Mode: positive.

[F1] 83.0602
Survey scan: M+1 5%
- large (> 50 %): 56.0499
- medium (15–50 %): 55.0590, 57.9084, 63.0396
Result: Likely formula C4H6N2 ([M+H]+, ion C4H7N2+). Some main peaks are unassigned, so the spectrum may be mixed. Observed at 0.4 min. Collision energy 53.

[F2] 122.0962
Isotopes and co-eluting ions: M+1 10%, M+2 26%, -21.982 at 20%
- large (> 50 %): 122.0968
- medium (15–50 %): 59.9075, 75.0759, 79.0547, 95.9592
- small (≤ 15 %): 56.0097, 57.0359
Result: The ion is C8H12N+. Observed at 0.7 min. Collision energy 53.

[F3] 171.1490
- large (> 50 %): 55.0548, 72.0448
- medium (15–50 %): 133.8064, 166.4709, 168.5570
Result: Likely formula C9H18N2O ([M+H]+, ion C9H19N2O+). Estimated probability 0.89. Observed at 0.7 min. Collision energy 53.
Peaks:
55.0548 C4H7+
72.0448 C3H6NO+ loss of C6H13N

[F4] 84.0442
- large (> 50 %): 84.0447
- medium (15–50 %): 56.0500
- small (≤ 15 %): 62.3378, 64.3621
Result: Likely formula C4H5NO ([M+H]+, ion C4H6NO+). A better scan would help confirm this. Estimated probability 0.82. The spectrum may be mixed. Observed at 0.6 min. Collision energy 53.
Peaks:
56.0500 C3H6N+ loss of CO
84.0447 precursor

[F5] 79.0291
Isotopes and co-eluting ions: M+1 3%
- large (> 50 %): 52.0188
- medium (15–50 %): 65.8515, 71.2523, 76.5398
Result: Likely formula C4H2N2 ([M+H]+, ion C4H3N2+). A better scan would help confirm this. Estimated probability 0.78. Observed at 0.5 min. Collision energy 53.
Peaks:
52.0188 C3H2N+ loss of HCN

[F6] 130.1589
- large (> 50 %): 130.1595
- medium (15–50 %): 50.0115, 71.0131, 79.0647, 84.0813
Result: Ion formula probably C8H20N+. Some main peaks are unassigned, so the spectrum may be mixed. The spectrum may be mixed. Observed at 0.5 min. Collision energy 53.

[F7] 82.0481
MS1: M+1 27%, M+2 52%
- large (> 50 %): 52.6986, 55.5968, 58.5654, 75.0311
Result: Ion formula probably C4H5N2+. What was isolated is the M+1 isotope of that ion. Observed at 0.5 min. Collision energy 53.

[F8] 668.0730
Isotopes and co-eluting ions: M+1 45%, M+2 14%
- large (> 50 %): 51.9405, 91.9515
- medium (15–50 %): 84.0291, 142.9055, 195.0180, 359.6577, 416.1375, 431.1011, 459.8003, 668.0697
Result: Reads as inorganic or metal-containing ion. Estimated probability 0.65. Observed at 0.7 min. Collision energy 53.

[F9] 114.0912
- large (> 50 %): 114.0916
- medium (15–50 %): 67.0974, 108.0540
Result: The ion is C6H12NO+. A better scan would help confirm this. Observed at 0.6 min. Collision energy 53.

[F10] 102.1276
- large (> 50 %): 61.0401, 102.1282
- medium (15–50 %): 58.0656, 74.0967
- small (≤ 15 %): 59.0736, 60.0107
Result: Likely formula C6H15N ([M+H]+, ion C6H16N+). The spectrum may be mixed. Observed at 0.6 min. Collision energy 53.

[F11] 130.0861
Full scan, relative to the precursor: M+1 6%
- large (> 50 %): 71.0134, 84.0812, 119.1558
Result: Likely formula C6H11NO2 ([M+H]+, ion C6H12NO2+). Estimated probability 0.77. Observed at 0.5 min. Collision energy 53.
Ranked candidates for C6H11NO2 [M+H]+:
cycloleucine, NC1(C(=O)O)CCCC1, p=11%
Pipecolic acid, O=C(O)C1CCCCN1, p=4%
not listed, p=85%
Peaks:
71.0134 C3H3O2+ loss of C3H9N
84.0812 C5H10N+ loss of CH2O2

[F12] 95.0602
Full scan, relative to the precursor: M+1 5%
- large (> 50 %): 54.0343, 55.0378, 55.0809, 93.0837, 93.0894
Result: The ion is C5H7N2+. Some main peaks are unassigned, so the spectrum may be mixed. Observed at 0.6 min. Collision energy 53.

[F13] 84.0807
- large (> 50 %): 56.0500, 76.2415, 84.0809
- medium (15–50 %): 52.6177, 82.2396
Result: The ion is C5H10N+. A better scan would help confirm this. The spectrum may be mixed. Observed at 0.5 min. Collision energy 53.

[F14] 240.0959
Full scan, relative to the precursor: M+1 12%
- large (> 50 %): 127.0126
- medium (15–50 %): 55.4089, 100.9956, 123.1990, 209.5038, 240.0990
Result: The ion is C13H17ClNO+. What was isolated is the M+2 isotope of that ion. Observed at 0.6 min. Collision energy 53.

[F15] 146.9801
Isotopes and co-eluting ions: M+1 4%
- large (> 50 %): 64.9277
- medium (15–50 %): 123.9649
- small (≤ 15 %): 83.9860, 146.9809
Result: Reads as inorganic or metal-containing ion. Estimated probability 0.65. Observed at 0.5 min. Collision energy 53.

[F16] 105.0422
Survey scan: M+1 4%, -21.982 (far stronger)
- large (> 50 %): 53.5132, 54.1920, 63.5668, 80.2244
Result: The ion is C4H6N2Na+. This ion alone may not settle the call. Some main peaks are unassigned, so the spectrum may be mixed. Observed at 0.5 min. Collision energy 53.

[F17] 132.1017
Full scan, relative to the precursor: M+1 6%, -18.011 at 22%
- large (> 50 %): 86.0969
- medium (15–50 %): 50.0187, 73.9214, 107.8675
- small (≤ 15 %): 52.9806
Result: Likely formula C6H13NO2 ([M+H]+, ion C6H14NO2+). Estimated probability 0.77. Observed at 0.4 min. Collision energy 53.
Ranked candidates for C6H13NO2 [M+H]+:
Isoleucine, CCC(C)C(N)C(=O)O, p=27%
Leucine, CC(C)CC(N)C(=O)O, p=6%
not listed, p=67%
Peaks:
86.0969 C5H12N+ loss of CH2O2

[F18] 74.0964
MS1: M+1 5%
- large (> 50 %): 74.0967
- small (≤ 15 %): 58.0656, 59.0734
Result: The ion is C4H12N+. Class: Organonitrogen compounds. Estimated probability 1.00. Observed at 0.5 min. Collision energy 53.
Ranked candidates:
Tetramethylammonium, C[N+](C)(C)C as [M]+, p=30%
N,N-Dimethylethylamine, CCN(C)C as [M+H]+, p=9%
not listed, p=61%
Peaks:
58.0656 C3H8N+ loss of CH4
74.0967 precursor

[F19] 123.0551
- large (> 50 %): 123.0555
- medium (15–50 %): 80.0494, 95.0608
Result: Likely formula C6H6N2O ([M+H]+, ion C6H7N2O+). A better scan would help confirm this. Estimated probability 0.71. The spectrum may be mixed. Observed at 0.6 min. Collision energy 53.
Ranked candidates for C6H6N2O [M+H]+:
Nicotinamide, NC(=O)c1cccnc1, p=30%
Isonicotinamide, NC(=O)c1ccncc1, p=9%
not listed, p=61%
Peaks:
80.0494 C5H6N+ loss of HNCO
95.0608 C5H7N2+ loss of CO
123.0555 precursor

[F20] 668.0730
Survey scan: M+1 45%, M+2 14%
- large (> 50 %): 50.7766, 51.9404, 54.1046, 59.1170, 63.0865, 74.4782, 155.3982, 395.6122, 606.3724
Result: Reads as inorganic or metal-containing ion. A better scan would help confirm this. Estimated probability 0.78. Observed at 0.7 min. Collision energy 53.

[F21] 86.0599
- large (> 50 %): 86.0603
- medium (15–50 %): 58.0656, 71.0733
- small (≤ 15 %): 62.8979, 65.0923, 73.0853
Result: The ion is C4H8NO+. Observed at 0.5 min. Collision energy 53.

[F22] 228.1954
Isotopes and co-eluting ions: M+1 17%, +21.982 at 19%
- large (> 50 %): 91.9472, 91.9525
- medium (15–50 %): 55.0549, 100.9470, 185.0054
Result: Ion formula probably C13H26NO2+. Some main peaks are unassigned, so the spectrum may be mixed. Observed at 0.6 min. Collision energy 53.

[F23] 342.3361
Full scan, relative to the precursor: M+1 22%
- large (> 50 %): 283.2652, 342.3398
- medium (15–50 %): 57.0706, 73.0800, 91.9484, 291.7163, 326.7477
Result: The ion is C21H44NO2+. A better scan would help confirm this. Observed at 0.5 min. Collision energy 53.

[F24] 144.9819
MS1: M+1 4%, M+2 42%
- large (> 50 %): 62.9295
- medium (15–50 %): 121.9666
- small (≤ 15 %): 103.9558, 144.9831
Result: Reads as inorganic or metal-containing ion. Estimated probability 0.80. Observed at 0.4 min. Collision energy 53.

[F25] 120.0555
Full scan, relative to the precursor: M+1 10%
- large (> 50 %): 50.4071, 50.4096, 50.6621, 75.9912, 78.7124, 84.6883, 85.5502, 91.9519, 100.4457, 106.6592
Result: Ion formula probably C6H6N3+. A better scan would help confirm this. Some main peaks are unassigned, so the spectrum may be mixed. Observed at 0.7 min. Collision energy 53.

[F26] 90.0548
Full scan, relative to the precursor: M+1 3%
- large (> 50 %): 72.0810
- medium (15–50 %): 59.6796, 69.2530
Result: The ion is C3H8NO2+. A better scan would help confirm this. Some main peaks are unassigned, so the spectrum may be mixed. Observed at 0.5 min. Collision energy 53.

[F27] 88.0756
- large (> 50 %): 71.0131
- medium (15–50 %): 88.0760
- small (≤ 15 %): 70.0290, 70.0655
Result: Ion formula probably C4H10NO+. Some main peaks are unassigned, so the spectrum may be mixed. The spectrum may be mixed. Observed at 0.6 min. Collision energy 53.

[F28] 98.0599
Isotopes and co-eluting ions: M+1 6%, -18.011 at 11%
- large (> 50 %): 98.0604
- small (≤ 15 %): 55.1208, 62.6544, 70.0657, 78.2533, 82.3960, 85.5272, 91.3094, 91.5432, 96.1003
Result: The ion is C5H8NO+. A better scan would help confirm this. Observed at 0.5 min. Collision energy 53.

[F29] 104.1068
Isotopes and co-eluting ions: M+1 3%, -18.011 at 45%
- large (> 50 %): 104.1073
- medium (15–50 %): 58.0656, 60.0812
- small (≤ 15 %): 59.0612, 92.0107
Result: Tentatively Choline, C[N+](C)(C)CCO (C5H14NO, [M]+). Class: Organonitrogen compounds. Estimated probability 0.58. Observed at 0.5 min. Collision energy 53.
Ranked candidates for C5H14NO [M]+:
Choline, C[N+](C)(C)CCO, p=58%
not listed, p=42%
Peaks:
58.0656 C3H8N+ loss of C2H6O
60.0812 C3H10N+ loss of C2H4O
104.1073 precursor

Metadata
Sample origin: Rattus norvegicus
MS platform: Thermo Q Exactive Orbitrap
Treatment: fluoxetine
Health: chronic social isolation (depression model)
Dose: 15 mg/kg/day
Material: serum
Time: 3 weeks treatment
Sample metadata: group: Chronic social isolation
Data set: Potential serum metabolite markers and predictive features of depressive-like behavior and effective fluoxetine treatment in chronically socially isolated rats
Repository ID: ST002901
